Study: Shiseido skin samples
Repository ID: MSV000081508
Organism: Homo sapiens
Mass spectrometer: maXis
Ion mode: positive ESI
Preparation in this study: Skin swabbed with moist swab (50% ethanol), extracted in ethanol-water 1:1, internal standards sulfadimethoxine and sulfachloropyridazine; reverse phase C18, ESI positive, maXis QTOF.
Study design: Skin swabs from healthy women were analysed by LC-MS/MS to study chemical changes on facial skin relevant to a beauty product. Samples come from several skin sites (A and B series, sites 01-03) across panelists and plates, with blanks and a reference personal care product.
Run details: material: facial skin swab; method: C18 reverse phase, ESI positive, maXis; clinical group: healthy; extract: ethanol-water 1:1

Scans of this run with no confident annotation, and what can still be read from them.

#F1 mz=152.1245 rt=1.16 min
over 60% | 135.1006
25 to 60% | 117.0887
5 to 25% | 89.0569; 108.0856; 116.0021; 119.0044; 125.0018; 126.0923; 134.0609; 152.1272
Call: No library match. Formula: undetermined. Mass differences fit H2O + NH3 to 117.0887.

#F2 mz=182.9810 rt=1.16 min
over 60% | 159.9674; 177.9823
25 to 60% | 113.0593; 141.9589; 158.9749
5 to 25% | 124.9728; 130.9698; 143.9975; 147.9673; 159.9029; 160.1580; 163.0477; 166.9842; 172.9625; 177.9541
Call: Likely inorganic or metal-containing ion. A better scan would help confirm this. Estimated probability 0.77.

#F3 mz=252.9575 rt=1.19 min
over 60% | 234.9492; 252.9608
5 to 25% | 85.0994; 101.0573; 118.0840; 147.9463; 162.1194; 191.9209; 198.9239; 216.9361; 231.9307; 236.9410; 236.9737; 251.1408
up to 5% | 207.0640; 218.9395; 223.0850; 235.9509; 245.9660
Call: Likely inorganic or metal-containing ion. Estimated probability 0.80.
